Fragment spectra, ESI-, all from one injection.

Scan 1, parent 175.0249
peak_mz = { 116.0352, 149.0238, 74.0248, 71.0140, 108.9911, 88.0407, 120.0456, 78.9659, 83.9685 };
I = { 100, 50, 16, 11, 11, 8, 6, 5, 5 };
Best ion formula, uncertain: C6H7O6-. This ion alone may not settle the call. Much of the strong signal is not assigned to this ion. The spectrum may be mixed. Retention 167 s. Collision energy 30.

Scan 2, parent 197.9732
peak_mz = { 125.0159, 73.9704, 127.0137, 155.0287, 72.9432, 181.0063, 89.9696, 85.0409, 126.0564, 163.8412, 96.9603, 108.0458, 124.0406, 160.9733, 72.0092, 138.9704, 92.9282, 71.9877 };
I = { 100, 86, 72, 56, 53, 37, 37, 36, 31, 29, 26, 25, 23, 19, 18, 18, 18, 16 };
Small ions: 72.0092 C2H2NO2-. The spectrum may be mixed. Retention 169 s. Collision energy 30.

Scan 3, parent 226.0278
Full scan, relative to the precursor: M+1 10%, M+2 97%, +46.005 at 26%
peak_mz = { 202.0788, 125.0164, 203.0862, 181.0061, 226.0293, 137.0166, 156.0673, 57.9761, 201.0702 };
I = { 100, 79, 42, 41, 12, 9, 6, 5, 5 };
Likely formula C10H10ClNO3 ([M-H]-, ion C10H9ClNO3-). Much of the strong signal is not assigned to this ion. Retention 176 s. Collision energy 30.

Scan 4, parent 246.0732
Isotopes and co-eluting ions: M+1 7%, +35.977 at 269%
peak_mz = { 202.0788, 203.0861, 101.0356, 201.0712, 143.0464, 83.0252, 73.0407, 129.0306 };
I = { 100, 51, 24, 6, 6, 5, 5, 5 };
Small ions: 143.0464 C5H7N2O3-, 101.0356 C3H5N2O2-, 83.0252 C3H3N2O-. Retention 178 s. Collision energy 30.

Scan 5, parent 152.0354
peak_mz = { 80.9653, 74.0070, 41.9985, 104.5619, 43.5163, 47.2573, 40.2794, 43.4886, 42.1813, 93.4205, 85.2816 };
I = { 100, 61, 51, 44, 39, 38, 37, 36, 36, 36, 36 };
Best ion formula, uncertain: C7H6NO3-. Possibly formed in the source. Much of the strong signal is not assigned to this ion. The spectrum may be mixed. Retention 178 s. Collision energy 30.

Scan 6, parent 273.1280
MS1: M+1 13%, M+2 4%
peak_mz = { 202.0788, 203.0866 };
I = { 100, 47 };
Candidate ion formulas, none certain: C20H17O-, score 0.25. Retention 179 s. Collision energy 30.

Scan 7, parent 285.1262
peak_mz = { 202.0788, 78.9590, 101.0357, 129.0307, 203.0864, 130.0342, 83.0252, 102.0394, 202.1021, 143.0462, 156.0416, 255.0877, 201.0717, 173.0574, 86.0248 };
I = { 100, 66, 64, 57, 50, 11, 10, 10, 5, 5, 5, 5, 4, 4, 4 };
Small ions: 143.0462 C5H7N2O3-, 101.0357 C3H5N2O2-, 83.0252 C3H3N2O-. The spectrum may be mixed. Retention 182 s. Collision energy 30.

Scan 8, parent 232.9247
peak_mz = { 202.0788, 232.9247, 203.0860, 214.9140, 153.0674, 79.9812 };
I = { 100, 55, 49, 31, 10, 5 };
Likely inorganic or metal-containing ion. This scan alone may not settle the call. Retention 182 s. Collision energy 30.

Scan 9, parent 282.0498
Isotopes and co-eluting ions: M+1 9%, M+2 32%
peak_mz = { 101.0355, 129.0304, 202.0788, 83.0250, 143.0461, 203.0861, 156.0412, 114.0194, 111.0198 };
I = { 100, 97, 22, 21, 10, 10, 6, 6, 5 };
Candidate ion formulas, none certain: C7H13N3O7P-, score 0.49; C8H13ClN3O6-, score 0.44. Small ions: 143.0461 C5H7N2O3-, 114.0194 C4H4NO3-, 101.0355 C3H5N2O2-, 83.0250 C3H3N2O-. Retention 183 s. Collision energy 30.

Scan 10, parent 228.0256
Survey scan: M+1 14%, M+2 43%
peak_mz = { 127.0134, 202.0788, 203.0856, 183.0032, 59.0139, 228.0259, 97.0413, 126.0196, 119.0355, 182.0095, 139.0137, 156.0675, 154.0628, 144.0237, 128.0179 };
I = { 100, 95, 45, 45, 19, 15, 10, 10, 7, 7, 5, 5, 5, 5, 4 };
Precursor loses CH3NO to 183.0032. Small ions: 126.0196 C5H4NO3-, 59.0139 C2H3O2-. Retention 186 s. Collision energy 30.

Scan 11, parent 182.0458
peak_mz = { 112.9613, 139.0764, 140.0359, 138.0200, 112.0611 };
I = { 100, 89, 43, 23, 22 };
Best ion formula, uncertain: C8H8NO4-. This ion alone may not settle the call. Much of the strong signal is not assigned to this ion. The spectrum may be mixed. Retention 189 s. Collision energy 30.

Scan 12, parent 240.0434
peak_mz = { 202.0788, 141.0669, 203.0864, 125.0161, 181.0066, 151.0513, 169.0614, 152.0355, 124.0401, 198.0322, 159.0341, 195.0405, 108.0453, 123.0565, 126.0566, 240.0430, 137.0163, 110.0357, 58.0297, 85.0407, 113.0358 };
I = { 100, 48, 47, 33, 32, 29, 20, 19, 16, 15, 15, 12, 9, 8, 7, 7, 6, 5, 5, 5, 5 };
Precursor loses C2H2O to 198.0322. Small ions: 141.0669 C6H9N2O2-, 124.0401 C6H6NO2-, 123.0565 C6H7N2O-, 110.0357 C4H4N3O-, 108.0453 C6H6NO-, 58.0297 C2H4NO-. Retention 189 s. Collision energy 30.

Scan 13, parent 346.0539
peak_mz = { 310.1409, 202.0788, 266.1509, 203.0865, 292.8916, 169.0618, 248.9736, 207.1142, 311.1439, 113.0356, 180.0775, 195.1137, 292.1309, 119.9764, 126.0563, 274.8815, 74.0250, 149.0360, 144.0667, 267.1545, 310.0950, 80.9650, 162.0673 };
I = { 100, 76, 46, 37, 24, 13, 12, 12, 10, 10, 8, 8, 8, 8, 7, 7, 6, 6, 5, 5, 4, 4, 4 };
Small ions: 169.0618 C7H9N2O3-, 144.0667 C6H10NO3-, 126.0563 C6H8NO2-, 113.0356 C4H5N2O2-, 74.0250 C2H4NO2-. The spectrum may be mixed. Retention 190 s. Collision energy 30.

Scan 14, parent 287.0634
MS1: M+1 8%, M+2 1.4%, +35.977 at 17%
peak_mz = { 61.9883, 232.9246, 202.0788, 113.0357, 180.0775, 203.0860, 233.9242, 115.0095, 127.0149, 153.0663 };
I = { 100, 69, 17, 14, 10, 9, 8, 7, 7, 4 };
Best ion formula, uncertain: C9H11N4O7-. Retention 191 s. Collision energy 30.
Peak assignments: 180.0775 C8H10N3O2- (CHNO5 lost); 153.0663 C7H9N2O2- (C2H2N2O5 lost); 127.0149 C4H3N2O3- (C5H8N2O4 lost); 113.0357 C4H5N2O2- (C5H6N2O5 lost)

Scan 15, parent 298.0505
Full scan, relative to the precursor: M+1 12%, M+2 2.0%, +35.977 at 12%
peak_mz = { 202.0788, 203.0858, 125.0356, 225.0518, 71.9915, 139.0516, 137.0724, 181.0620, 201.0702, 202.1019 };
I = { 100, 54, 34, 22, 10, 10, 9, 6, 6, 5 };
Small ions: 139.0516 C6H7N2O2-, 137.0724 C7H9N2O-, 125.0356 C5H5N2O2-. Retention 200 s. Collision energy 30.

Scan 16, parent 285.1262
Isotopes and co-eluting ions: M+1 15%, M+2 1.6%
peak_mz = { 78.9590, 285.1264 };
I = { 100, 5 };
Best ion formula, uncertain: C14H22O4P-. Retention 204 s. Collision energy 30.
Peak assignments: 285.1264 precursor; 78.9590 O3P-
Chance of each structure for C14H23O4P [M-H]-: (2,4-ditert-butylphenyl) dihydrogen phosphate, CC(C)(C)c1ccc(OP(=O)(O)O)c(C(C)(C)C)c1 (0.15); (4-octylphenyl) dihydrogen phosphate, CCCCCCCCc1ccc(OP(=O)(O)O)cc1 (0.04); not listed (0.81)

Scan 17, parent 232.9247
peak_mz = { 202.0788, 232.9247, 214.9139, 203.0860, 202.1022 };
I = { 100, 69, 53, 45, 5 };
Likely inorganic or metal-containing ion. This scan alone may not settle the call. Retention 204 s. Collision energy 30.

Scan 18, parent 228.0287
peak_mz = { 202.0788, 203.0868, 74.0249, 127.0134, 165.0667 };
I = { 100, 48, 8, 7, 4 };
Best ion formula, uncertain: C5H11NO7P-. This ion alone may not settle the call. Much of the strong signal is not assigned to this ion. The spectrum may be mixed. Retention 205 s. Collision energy 30.

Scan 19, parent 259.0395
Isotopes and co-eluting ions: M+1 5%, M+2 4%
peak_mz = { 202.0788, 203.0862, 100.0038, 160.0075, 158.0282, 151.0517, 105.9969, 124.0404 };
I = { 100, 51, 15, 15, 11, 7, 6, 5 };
Small ions: 124.0404 C6H6NO2-, 100.0038 C3H2NO3-. Retention 210 s. Collision energy 30.

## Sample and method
Acquired on: Thermo Orbitrap Exploris 120
Preparation in this study: Cells scraped in cold 80% methanol, sonicated, dried under nitrogen, reconstituted; HILIC (BEH Amide) negative-mode Orbitrap Exploris 120, m/z 70-1050, MS2 HCD; pooled QC injected every 10 runs.
Sample metadata: run type: pooled QC; chromatography: HILIC; ACQUITY UPLC BEH Amide (150 x 2.1 mm, 1.7 μm); material: Tumor cells
Data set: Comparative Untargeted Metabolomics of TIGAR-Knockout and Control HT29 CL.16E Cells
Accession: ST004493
